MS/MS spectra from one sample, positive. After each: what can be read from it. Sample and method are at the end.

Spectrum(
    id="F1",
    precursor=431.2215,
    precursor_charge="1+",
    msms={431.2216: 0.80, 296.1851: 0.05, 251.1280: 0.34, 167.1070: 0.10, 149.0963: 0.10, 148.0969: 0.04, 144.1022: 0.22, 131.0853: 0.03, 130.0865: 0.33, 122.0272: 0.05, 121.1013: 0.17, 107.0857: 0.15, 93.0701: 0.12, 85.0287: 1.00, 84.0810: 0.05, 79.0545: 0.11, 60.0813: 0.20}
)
Tentative composition C20H35N2O6S+. Estimated probability 0.59. RT = 2.3 min.
Peak formulas, by exact mass: 60.0813 C3H10N+; 79.0545 C6H7+; 84.0810 C5H10N+; 85.0287 C4H5O2+; 93.0701 C7H9+; 107.0857 C8H11+; 121.1013 C9H13+; 122.0272 C3H8NO2S+; 130.0865 C6H12NO2+; 144.1022 C7H14NO2+; 149.0963 C10H13O+; 167.1070 C10H15O2+; 251.1280 C14H19O4+; 296.1851 C16H26NO4+; 431.2216 C20H35N2O6S+ precursor

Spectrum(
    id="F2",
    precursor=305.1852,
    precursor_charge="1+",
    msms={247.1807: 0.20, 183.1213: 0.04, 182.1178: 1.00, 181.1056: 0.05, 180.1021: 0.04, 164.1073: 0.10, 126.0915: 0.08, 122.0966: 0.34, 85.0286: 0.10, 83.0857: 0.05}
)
Tentative composition C17H25N2O3+. A better scan would help confirm this. Estimated probability 0.62. RT = 3.1 min.
Peak formulas, by exact mass: 83.0857 C6H11+; 85.0286 C4H5O2+; 122.0966 C8H12N+; 126.0915 C7H12NO+; 164.1073 C10H14NO+; 182.1178 C10H16NO2+; 247.1807 C15H23N2O+ (C2H2O2 lost)

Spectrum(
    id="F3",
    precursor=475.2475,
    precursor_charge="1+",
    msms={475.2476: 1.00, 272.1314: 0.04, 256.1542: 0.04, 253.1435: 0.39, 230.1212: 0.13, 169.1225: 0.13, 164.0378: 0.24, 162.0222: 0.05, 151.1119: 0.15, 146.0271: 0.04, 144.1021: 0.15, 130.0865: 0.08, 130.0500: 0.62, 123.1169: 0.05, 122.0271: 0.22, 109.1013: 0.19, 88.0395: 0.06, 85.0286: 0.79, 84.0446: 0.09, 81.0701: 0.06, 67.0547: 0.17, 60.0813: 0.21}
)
Likely formula C22H38N2O7S ([M+H]+, ion C22H39N2O7S+). Estimated probability 0.80. RT = 3.1 min.
Peak formulas, by exact mass: 60.0813 C3H10N+; 67.0547 C5H7+; 81.0701 C6H9+; 84.0446 C4H6NO+; 85.0286 C4H5O2+; 88.0395 C3H6NO2+; 109.1013 C8H13+; 122.0271 C3H8NO2S+; 123.1169 C9H15+; 130.0500 C5H8NO3+; 130.0865 C6H12NO2+; 144.1021 C7H14NO2+; 146.0271 C5H8NO2S+; 151.1119 C10H15O+; 162.0222 C5H8NO3S+; 164.0378 C5H10NO3S+; 169.1225 C10H17O2+; 230.1212 C11H20NO2S+; 253.1435 C14H21O4+; 256.1542 C13H22NO4+; 272.1314 C13H22NO3S+; 475.2476 C22H39N2O7S+ precursor
Candidates for C22H38N2O7S [M+H]+, with the chance of each: 11% CCCCCC=CC(CC(=O)OC(CC(=O)[O-])C[N+](C)(C)C)SCC(NC(C)=O)C(=O)O (in silico); 5% CCCCCC=CC(CC(=O)OC(CCC(=O)[O-])[N+](C)(C)C)SCC(NC(C)=O)C(=O)O (in silico); 84% other

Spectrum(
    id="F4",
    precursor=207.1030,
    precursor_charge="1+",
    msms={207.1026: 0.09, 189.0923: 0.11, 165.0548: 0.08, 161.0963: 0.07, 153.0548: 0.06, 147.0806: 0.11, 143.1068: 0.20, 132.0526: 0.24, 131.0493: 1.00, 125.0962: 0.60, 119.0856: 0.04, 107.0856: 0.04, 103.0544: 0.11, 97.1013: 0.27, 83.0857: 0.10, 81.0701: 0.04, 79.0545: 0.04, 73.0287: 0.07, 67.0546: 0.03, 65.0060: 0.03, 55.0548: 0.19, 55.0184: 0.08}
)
Likely formula C12H14O3 ([M+H]+, ion C12H15O3+). Estimated probability 0.75. RT = 2.7 min.
Peak formulas, by exact mass: 55.0184 C3H3O+; 55.0548 C4H7+; 73.0287 C3H5O2+; 83.0857 C6H11+; 103.0544 C8H7+; 107.0856 C8H11+; 125.0962 C8H13O+ (C4H2O2 lost); 131.0493 C9H7O+ (C3H8O2 lost); 147.0806 C10H11O+ (C2H4O2 lost); 153.0548 C8H9O3+ (C4H6 lost); 161.0963 C11H13O+ (CH2O2 lost); 165.0548 C9H9O3+ (C3H6 lost); 207.1026 C12H15O3+ precursor

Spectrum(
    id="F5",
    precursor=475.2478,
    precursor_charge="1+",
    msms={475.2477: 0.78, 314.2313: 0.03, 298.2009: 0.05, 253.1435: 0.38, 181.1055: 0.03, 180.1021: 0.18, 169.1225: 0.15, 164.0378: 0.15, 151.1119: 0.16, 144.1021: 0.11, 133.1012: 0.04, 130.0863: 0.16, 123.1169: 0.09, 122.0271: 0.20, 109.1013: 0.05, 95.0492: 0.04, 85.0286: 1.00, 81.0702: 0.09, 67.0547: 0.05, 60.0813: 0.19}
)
Likely formula C22H38N2O7S ([M+H]+, ion C22H39N2O7S+). Estimated probability 0.79. RT = 3.3 min.
Peak formulas, by exact mass: 60.0813 C3H10N+; 67.0547 C5H7+; 81.0702 C6H9+; 85.0286 C4H5O2+; 95.0492 C6H7O+; 109.1013 C8H13+; 122.0271 C3H8NO2S+; 123.1169 C9H15+; 130.0863 C6H12NO2+; 144.1021 C7H14NO2+; 151.1119 C10H15O+; 164.0378 C5H10NO3S+; 169.1225 C10H17O2+; 180.1021 C10H14NO2+; 253.1435 C14H21O4+; 298.2009 C16H28NO4+; 475.2477 C22H39N2O7S+ precursor
Candidates for C22H38N2O7S [M+H]+, with the chance of each: 15% CCCCCC=CC(CC(=O)OC(CC(=O)[O-])C[N+](C)(C)C)SCC(NC(C)=O)C(=O)O (in silico); 85% other

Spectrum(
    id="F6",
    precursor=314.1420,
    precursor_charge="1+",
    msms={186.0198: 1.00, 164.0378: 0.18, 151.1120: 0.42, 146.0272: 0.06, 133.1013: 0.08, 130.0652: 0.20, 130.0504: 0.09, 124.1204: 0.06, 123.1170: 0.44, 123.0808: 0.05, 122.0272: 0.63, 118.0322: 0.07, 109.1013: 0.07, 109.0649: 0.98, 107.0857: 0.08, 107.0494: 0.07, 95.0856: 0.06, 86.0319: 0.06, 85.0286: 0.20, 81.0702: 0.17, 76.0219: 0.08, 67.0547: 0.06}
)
Likely formula C15H23NO4S ([M+H]+, ion C15H24NO4S+). Estimated probability 0.88. RT = 3.1 min.
Peak formulas, by exact mass: 67.0547 C5H7+; 76.0219 C2H6NS+; 81.0702 C6H9+; 85.0286 C4H5O2+; 95.0856 C7H11+; 107.0494 C7H7O+; 107.0857 C8H11+; 109.0649 C7H9O+; 109.1013 C8H13+; 118.0322 C4H8NOS+; 122.0272 C3H8NO2S+; 123.0808 C8H11O+; 123.1170 C9H15+; 130.0504 C5H8NO3+; 130.0652 C9H8N+; 133.1013 C10H13+; 146.0272 C5H8NO2S+; 151.1120 C10H15O+; 164.0378 C5H10NO3S+

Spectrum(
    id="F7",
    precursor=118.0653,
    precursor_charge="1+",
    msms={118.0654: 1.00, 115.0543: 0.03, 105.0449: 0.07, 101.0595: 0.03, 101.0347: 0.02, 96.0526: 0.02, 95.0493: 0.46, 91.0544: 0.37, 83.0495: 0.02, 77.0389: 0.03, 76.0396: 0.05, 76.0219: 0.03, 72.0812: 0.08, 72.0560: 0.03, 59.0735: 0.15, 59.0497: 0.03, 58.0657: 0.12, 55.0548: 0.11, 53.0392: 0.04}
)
The ion is C8H8N+. RT = 2.2 min

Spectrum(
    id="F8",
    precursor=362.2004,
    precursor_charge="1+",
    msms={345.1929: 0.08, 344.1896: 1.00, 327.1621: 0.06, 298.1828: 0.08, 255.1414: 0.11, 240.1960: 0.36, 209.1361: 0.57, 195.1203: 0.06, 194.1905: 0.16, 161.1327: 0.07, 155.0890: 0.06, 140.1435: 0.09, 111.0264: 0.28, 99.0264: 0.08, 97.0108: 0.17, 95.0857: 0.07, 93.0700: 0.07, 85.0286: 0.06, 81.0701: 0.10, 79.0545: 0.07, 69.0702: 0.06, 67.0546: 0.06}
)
Likely formula C17H31NO5S ([M+H]+, ion C17H32NO5S+). Estimated probability 0.86. RT = 3.5 min.
Peak formulas, by exact mass: 67.0546 C5H7+; 69.0702 C5H9+; 79.0545 C6H7+; 81.0701 C6H9+; 85.0286 C4H5O2+; 93.0700 C7H9+; 95.0857 C7H11+; 97.0108 C5H5S+; 99.0264 C5H7S+; 111.0264 C6H7S+; 140.1435 C9H18N+; 155.0890 C9H15S+; 161.1327 C12H17+; 194.1905 C13H24N+; 195.1203 C12H19S+; 209.1361 C13H21S+; 240.1960 C14H26NO2+; 255.1414 C14H23O2S+; 298.1828 C16H28NO2S+ (CH2O2 + H2O lost); 327.1621 C17H27O4S+ (H2O + NH3 lost); 344.1896 C17H30NO4S+ (H2O lost)

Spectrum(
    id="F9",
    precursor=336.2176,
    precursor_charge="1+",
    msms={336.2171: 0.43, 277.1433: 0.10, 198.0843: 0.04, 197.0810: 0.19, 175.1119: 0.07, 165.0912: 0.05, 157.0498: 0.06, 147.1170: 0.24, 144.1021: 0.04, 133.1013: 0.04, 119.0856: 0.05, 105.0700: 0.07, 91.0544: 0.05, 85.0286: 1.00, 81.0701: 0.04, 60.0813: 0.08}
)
The ion is C19H30NO4+. Likely class: Fatty Acyls. A better scan would help confirm this. Estimated probability 0.95. RT = 3.4 min.
Peak formulas, by exact mass: 60.0813 C3H10N+; 85.0286 C4H5O2+; 91.0544 C7H7+; 105.0700 C8H9+; 119.0856 C9H11+; 147.1170 C11H15+; 157.0498 C7H9O4+; 165.0912 C10H13O2+; 175.1119 C12H15O+; 197.0810 C10H13O4+; 277.1433 C16H21O4+ (C3H9N lost); 336.2171 C19H30NO4+ precursor

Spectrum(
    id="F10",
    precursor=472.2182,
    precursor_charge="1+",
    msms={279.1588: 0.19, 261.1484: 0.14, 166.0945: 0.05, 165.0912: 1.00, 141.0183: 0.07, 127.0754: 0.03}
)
[M+NH4]+ of C22H30O10; probably alpha-CEHC glucuronide, Cc1c(C)c2c(c(C)c1OC1OC(C(=O)O)C(O)C(O)C1O)CCC(C)(CCC(=O)O)O2 or a near isomer. Estimated probability 0.86. RT = 3.1 min.
Peak formulas, by exact mass: 141.0183 C6H5O4+; 165.0912 C10H13O2+; 261.1484 C16H21O3+; 279.1588 C16H23O4+
Candidates for C22H30O10 [M+NH4]+, with the chance of each: 36% alpha-CEHC glucuronide, Cc1c(C)c2c(c(C)c1OC1OC(C(=O)O)C(O)C(O)C1O)CCC(C)(CCC(=O)O)O2; 64% other

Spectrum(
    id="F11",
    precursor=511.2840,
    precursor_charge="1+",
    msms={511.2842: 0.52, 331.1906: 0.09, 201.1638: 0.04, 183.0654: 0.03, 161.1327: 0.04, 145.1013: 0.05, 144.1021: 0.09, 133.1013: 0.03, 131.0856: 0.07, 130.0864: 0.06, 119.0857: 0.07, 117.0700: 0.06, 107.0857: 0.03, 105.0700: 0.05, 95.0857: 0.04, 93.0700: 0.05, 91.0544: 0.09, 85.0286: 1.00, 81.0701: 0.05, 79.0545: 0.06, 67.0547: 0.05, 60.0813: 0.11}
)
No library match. Tentative formulas, best first: C26H43N2O6S+ (score 0.46, explains 100%). By mass alone: 144.1021 C7H14NO2+, 131.0856 C10H11+, 130.0864 C6H12NO2+, 119.0857 C9H11+, 117.0700 C9H9+, 105.0700 C8H9+, 93.0700 C7H9+, 91.0544 C7H7+, 85.0286 C4H5O2+, 81.0701 C6H9+, 79.0545 C6H7+, 67.0547 C5H7+, 60.0813 C3H10N+. Commonly read as 85.0286 (the acylcarnitine marker), though other structures fit. RT = 3.4 min

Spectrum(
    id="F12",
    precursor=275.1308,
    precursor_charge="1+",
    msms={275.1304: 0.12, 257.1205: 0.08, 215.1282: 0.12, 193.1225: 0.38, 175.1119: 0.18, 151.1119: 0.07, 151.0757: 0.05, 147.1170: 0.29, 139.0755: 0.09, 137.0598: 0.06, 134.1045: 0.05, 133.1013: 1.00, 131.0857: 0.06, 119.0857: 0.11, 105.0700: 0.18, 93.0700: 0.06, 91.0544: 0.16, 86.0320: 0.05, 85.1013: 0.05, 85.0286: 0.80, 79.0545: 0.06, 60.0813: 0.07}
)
[M+H]+ of C16H19ClN2; best candidate, uncertain: chlorpheniramine, CN(C)CCC(c1ccc(Cl)cc1)c1ccccn1. A better scan would help confirm this. Estimated probability 0.51. RT = 2.8 min.
Peak formulas, by exact mass: 60.0813 C3H10N+; 79.0545 C6H7+; 85.1013 C6H13+; 91.0544 C7H7+; 93.0700 C7H9+; 105.0700 C8H9+; 119.0857 C9H11+; 131.0857 C10H11+; 133.1013 C10H13+; 147.1170 C11H15+; 275.1304 C16H20ClN2+ precursor
Candidates for C16H19ClN2 [M+H]+, with the chance of each: 51% chlorpheniramine, CN(C)CCC(c1ccc(Cl)cc1)c1ccccn1; 3% CN(C)CCC(c1cccc(Cl)c1)c1ccccn1; 46% other

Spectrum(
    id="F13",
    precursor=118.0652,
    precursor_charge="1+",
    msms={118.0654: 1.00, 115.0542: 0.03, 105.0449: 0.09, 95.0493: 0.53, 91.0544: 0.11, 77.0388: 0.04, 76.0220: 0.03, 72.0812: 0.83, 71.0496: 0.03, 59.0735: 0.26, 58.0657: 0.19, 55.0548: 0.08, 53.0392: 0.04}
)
The ion is C8H8N+. RT = 3.1 min

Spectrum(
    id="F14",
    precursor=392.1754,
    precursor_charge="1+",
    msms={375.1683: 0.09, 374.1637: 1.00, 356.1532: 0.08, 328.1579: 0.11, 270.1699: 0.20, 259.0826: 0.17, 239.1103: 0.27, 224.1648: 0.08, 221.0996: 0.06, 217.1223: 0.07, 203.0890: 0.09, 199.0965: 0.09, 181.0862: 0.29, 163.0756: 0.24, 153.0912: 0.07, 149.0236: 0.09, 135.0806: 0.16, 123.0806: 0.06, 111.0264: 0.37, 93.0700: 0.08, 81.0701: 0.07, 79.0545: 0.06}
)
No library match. Tentative formulas, best first: C17H30NO7S+ (score 0.19, explains 96%). By mass alone: 135.0806 C9H11O+, 123.0806 C8H11O+, 93.0700 C7H9+, 81.0701 C6H9+, 79.0545 C6H7+. RT = 2.3 min

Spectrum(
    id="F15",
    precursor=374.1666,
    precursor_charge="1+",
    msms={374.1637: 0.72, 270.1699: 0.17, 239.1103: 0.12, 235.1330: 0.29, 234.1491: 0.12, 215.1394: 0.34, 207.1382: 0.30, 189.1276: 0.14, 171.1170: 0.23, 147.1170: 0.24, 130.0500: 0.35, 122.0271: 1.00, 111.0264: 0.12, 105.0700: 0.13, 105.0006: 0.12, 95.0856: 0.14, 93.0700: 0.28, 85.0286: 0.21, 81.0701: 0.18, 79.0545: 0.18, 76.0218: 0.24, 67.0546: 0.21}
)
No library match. Formula: undetermined. By mass alone: 171.1170 C13H15+, 147.1170 C11H15+, 130.0500 C5H8NO3+, 105.0700 C8H9+, 95.0856 C7H11+, 93.0700 C7H9+, 85.0286 C4H5O2+, 81.0701 C6H9+, 79.0545 C6H7+, 67.0546 C5H7+. RT = 2.5 min

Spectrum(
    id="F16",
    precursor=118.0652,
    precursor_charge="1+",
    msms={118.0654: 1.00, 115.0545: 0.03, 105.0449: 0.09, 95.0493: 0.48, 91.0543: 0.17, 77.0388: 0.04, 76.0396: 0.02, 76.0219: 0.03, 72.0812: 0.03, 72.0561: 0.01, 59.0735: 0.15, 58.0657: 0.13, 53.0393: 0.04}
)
The ion is C8H8N+. RT = 2.6 min

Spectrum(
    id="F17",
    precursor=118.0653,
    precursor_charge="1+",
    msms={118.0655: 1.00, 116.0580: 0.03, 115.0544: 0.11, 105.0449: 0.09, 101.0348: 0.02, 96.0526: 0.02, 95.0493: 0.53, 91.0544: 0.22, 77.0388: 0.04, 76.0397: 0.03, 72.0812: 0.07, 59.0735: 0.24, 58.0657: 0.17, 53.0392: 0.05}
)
The ion is C8H8N+. RT = 2.8 min

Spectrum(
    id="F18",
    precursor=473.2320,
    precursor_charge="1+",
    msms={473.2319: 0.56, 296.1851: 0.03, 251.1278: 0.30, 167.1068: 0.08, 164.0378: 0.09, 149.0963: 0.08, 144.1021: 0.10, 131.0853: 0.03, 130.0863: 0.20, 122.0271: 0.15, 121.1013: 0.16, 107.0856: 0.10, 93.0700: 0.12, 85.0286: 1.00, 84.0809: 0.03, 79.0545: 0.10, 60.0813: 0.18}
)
Tentative composition C22H37N2O7S+. Estimated probability 0.78. RT = 3.0 min.
Peak formulas, by exact mass: 60.0813 C3H10N+; 79.0545 C6H7+; 85.0286 C4H5O2+; 93.0700 C7H9+; 107.0856 C8H11+; 121.1013 C9H13+; 122.0271 C3H8NO2S+; 130.0863 C6H12NO2+; 144.1021 C7H14NO2+; 149.0963 C10H13O+; 164.0378 C5H10NO3S+; 167.1068 C10H15O2+; 251.1278 C14H19O4+; 473.2319 C22H37N2O7S+ precursor
Candidates for C22H36N2O7S [M+H]+, with the chance of each: 13% CCC=CCC=CC(CC(=O)OC(CC(=O)[O-])C[N+](C)(C)C)SCC(NC(C)=O)C(=O)O (in silico); 87% other

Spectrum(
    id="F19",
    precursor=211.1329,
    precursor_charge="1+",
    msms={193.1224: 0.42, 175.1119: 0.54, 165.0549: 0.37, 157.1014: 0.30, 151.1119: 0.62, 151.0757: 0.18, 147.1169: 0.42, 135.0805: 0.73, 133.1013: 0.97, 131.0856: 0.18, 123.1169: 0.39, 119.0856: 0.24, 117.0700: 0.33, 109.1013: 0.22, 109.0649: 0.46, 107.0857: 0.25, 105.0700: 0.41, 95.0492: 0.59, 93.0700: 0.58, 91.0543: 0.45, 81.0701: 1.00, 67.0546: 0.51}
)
The ion is C12H19O3+. A better scan would help confirm this. Estimated probability 0.98. RT = 2.6 min.
Peak formulas, by exact mass: 67.0546 C5H7+; 81.0701 C6H9+; 91.0543 C7H7+; 93.0700 C7H9+; 95.0492 C6H7O+; 105.0700 C8H9+; 107.0857 C8H11+; 109.0649 C7H9O+; 109.1013 C8H13+; 117.0700 C9H9+ (C3H10O3 lost); 119.0856 C9H11+ (C3H8O3 lost); 123.1169 C9H15+ (C3H4O3 lost); 131.0856 C10H11+ (C2H8O3 lost); 133.1013 C10H13+ (C2H6O3 lost); 135.0805 C9H11O+ (C3H8O2 lost); 147.1169 C11H15+ (CH2O2 + H2O lost); 151.0757 C9H11O2+ (C3H8O lost); 151.1119 C10H15O+ (C2H4O2 lost); 157.1014 C12H13+ (3 H2O lost); 175.1119 C12H15O+ (2 H2O lost); 193.1224 C12H17O2+ (H2O lost)

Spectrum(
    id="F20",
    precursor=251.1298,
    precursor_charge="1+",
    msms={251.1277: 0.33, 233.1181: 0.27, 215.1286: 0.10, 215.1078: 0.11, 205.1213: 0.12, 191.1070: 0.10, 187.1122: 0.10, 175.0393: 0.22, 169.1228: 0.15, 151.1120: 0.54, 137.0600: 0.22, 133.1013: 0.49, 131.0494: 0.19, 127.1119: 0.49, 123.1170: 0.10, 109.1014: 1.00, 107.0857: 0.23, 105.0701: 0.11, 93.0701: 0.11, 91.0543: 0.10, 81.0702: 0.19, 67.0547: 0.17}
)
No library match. Formula: undetermined. Mass differences fit 2 H2O to 215.1078. By mass alone: 169.1228 C10H17O2+, 151.1120 C10H15O+, 133.1013 C10H13+, 127.1119 C8H15O+, 123.1170 C9H15+, 109.1014 C8H13+, 107.0857 C8H11+, 105.0701 C8H9+, 93.0701 C7H9+, 91.0543 C7H7+, 81.0702 C6H9+, 67.0547 C5H7+. RT = 2.6 min

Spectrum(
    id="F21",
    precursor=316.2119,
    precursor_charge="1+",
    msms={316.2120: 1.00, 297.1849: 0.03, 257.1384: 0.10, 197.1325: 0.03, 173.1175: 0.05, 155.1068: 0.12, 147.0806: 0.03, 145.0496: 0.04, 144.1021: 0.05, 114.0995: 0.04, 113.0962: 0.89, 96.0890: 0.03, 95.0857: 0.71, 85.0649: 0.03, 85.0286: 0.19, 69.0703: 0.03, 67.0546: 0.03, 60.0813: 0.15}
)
Likely formula C16H29NO5 ([M+H]+, ion C16H30NO5+). Estimated probability 0.89. RT = 2.6 min.
Peak formulas, by exact mass: 60.0813 C3H10N+; 85.0286 C4H5O2+; 95.0857 C7H11+; 113.0962 C7H13O+; 144.1021 C7H14NO2+; 145.0496 C6H9O4+; 155.1068 C9H15O2+; 173.1175 C9H17O3+; 257.1384 C13H21O5+ (C3H9N lost); 316.2120 C16H30NO5+ precursor

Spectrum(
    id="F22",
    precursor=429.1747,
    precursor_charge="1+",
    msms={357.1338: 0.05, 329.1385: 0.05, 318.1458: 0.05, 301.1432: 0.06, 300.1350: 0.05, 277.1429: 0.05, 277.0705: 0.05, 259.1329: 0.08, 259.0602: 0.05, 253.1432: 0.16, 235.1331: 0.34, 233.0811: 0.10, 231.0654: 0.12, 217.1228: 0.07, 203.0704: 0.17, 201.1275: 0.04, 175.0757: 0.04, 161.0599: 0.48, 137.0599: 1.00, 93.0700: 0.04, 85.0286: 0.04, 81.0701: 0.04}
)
Tentative composition C20H29O10+. Another ion of the same compound would help confirm this. Estimated probability 0.75. RT = 3.1 min.
Peak formulas, by exact mass: 137.0599 C8H9O2+; 161.0599 C10H9O2+; 175.0757 C11H11O2+; 203.0704 C12H11O3+; 217.1228 C14H17O2+; 231.0654 C13H11O4+; 233.0811 C13H13O4+; 235.1331 C14H19O3+; 253.1432 C14H21O4+; 259.1329 C16H19O3+; 277.1429 C16H21O4+; 301.1432 C18H21O4+; 329.1385 C19H21O5+; 357.1338 C20H21O6+ (H8O4 lost)

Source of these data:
Species: Homo sapiens
Instrument: Q Exactive
Clinical group: healthy
Material: urine
Extract: methanol
Method: C18 positive ESI, Q Exactive
Dataset: Amerindians UrbanizationGradient
MassIVE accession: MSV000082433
